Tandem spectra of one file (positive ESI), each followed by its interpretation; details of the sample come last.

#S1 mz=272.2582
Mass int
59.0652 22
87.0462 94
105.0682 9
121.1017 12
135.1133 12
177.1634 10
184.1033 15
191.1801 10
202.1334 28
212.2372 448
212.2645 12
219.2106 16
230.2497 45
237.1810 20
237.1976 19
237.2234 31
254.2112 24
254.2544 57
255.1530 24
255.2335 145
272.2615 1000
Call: Precursor loses NH3 to 255.2335, C2H4O2 to 212.2372. Formula candidates: C16H34NO2+ (score 0.88, explains 50%). The first would be C16H33NO2 as [M+H]+. Assuming C16H34NO2+: peaks explained: 255.2335 C16H31O2+, 237.2234 C16H29O+, 230.2497 C14H32NO+, 212.2372 C14H30N+. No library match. Observed at 1.2 min.

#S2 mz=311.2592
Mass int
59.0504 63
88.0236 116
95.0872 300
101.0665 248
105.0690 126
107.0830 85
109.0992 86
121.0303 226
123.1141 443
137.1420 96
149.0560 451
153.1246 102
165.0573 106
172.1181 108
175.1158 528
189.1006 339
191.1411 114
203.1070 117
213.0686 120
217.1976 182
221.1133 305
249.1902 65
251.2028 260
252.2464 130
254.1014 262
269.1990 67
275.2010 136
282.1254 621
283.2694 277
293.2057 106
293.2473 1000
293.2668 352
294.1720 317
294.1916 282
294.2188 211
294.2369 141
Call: Tentative composition C19H35O3+. Observed at 1.2 min.

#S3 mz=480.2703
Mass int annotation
89.0610 24
201.2390 28
308.2950 160 C20H38NO+
337.2733 24
339.2521 1000 C20H35O4+
379.1698 31
408.7494 22
420.2018 23
421.2413 23
471.8279 38
480.2716 585 C22H43NO8P+ precursor
Call: Probably PE 17:1, C22H42NO8P, as [M+H]+. Estimated probability 0.81. Observed at 1.2 min.

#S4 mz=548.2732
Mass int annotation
120.9705 6
164.0121 13
184.0790 8
270.2061 22
344.2002 6
363.2821 12
385.2715 53
407.2551 111 C25H36NaO3+
425.2732 6
487.1225 7
487.2351 10
505.2319 246 C25H39NaO7P+ (loss of C2H5N)
530.2782 17
546.5614 6
548.2762 1000 C27H44NNaO7P+ precursor
Call: A weak lead: LPE 22:6, C27H44NO7P, [M+Na]+. Estimated probability 0.66. Observed at 1.3 min.

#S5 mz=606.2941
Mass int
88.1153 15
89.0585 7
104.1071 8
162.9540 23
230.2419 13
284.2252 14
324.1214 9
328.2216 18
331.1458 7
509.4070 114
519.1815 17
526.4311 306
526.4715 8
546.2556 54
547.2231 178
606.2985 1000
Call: Tentative composition C30H50KNO7P+. Another ion of the same compound would help confirm this. Observed at 1.3 min.

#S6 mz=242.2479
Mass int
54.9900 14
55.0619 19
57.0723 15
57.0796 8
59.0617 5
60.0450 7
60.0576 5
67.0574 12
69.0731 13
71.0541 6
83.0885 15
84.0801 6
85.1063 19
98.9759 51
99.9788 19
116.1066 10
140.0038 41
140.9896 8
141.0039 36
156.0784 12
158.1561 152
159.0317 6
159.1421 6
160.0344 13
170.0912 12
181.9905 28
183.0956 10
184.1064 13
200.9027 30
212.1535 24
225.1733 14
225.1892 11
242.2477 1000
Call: Tentative composition C15H32NO+. A better scan would help confirm this. Observed at 1.3 min.

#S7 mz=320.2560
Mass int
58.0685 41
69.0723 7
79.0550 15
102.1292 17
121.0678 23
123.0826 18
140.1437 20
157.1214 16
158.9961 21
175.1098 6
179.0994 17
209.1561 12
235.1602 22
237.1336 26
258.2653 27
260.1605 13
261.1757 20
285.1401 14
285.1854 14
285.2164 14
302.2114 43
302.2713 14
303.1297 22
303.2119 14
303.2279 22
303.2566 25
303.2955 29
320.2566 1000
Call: Ion formula C18H35NNaO2+; adduct and structure open. Another ion of the same compound would help confirm this. Observed at 1.3 min.

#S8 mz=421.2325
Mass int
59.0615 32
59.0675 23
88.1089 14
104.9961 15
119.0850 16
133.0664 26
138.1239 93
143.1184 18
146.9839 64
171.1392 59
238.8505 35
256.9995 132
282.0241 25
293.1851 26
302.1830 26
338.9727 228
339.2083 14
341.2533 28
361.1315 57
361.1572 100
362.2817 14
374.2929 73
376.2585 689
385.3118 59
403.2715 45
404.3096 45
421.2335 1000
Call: Ion formula C18H39NaO7P+; adduct and structure open. A better scan would help confirm this. Observed at 1.3 min.

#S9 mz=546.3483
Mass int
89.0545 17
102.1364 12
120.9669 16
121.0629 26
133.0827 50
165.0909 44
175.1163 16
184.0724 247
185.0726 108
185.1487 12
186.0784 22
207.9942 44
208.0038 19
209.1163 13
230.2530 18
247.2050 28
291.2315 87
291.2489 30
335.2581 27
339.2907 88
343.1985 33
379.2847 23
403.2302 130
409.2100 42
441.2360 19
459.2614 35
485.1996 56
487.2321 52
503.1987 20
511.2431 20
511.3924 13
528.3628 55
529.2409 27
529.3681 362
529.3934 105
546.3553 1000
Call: Tentative composition C28H51NO7P+. What was isolated is the M+2 isotope of that ion. Observed at 1.3 min.

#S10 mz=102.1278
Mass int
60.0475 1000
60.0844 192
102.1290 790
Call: Tentative composition C6H16N+. Observed at 1.3 min.

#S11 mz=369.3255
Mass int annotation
142.0770 7
149.0582 24
171.1168 110 C13H15+
183.1184 44 C14H15+
199.1471 12
226.1615 12
239.1825 16
247.1306 21
254.2010 9
255.2106 153 C19H27+
267.2055 7
283.3365 10
284.2381 331 C20H30N+ (loss of C5H11N)
301.1541 13
312.2683 312 C22H34N+ (loss of C3H7N)
324.2898 11
327.0828 25
369.3268 1000 C25H41N2+ precursor
Call: C25H41N2+; most likely C25H40N2 as [M+H]+. No structure assigned. Estimated probability 0.88. Observed at 1.3 min.

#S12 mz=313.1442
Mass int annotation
91.0544 498 C7H7+
93.0338 15
95.0901 24
121.0260 141
149.0235 574 C8H5O3+
149.0596 348 C9H9O2+
149.0838 17
173.0340 17
191.0684 44
191.0913 13
205.0838 147
212.0952 14
229.1061 22
239.0670 40
253.2180 21
257.1317 20
295.1658 15
295.2096 16
295.2779 26
296.0288 13
296.2321 15
296.2586 16
313.1436 1000 C19H21O4+ precursor
Call: Likely Benzyl butyl phthalate, CCCCOC(=O)c1ccccc1C(=O)OCc1ccccc1 or a close isomer (C19H20O4, [M+H]+). A better scan would help confirm this. Estimated probability 0.77. Observed at 1.4 min.
Chance of each structure for C19H20O4 [M+H]+: Benzyl butyl phthalate, CCCCOC(=O)c1ccccc1C(=O)OCc1ccccc1, p=0.77; something else, p=0.23

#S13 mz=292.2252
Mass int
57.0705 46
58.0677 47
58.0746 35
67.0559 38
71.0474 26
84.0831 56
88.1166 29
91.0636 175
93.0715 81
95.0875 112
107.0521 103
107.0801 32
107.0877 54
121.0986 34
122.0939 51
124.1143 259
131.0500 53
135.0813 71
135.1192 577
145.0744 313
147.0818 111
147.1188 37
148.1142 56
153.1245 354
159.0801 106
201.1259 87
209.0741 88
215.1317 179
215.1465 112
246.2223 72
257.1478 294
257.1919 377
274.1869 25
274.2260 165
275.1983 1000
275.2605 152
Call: Tentative composition C18H30NO2+. A better scan would help confirm this. Observed at 1.4 min.

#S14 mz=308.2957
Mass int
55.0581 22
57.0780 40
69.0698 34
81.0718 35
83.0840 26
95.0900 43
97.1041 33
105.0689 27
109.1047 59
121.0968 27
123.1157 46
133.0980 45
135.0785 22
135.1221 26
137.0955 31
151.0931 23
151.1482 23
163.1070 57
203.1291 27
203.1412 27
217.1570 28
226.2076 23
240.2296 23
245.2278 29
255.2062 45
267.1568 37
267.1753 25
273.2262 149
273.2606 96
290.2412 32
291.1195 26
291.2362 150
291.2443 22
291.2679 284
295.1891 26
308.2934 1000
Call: Ion formula C20H38NO+; adduct and structure open. Observed at 1.4 min.

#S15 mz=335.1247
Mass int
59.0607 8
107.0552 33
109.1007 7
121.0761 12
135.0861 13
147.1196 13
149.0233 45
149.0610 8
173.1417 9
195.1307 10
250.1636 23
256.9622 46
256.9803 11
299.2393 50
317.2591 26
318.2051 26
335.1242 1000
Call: Ion formula C19H20NaO4+; adduct and structure open. Another ion of the same compound would help confirm this. Observed at 1.4 min.

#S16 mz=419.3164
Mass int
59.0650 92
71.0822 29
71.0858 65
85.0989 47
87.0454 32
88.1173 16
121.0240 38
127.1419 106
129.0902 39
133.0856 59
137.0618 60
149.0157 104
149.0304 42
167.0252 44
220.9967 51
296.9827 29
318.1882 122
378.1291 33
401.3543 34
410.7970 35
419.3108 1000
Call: Tentative composition C26H43O4+. A better scan would help confirm this. Observed at 1.4 min.

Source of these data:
Source: Mus musculus
Study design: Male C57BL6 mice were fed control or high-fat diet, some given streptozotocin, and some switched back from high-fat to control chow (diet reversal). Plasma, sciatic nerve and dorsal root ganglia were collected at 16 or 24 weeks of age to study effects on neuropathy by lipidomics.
Material: dorsal root ganglia
Strain: C57BL/6
Treatment: control diet
Time: 24 weeks of age
Study: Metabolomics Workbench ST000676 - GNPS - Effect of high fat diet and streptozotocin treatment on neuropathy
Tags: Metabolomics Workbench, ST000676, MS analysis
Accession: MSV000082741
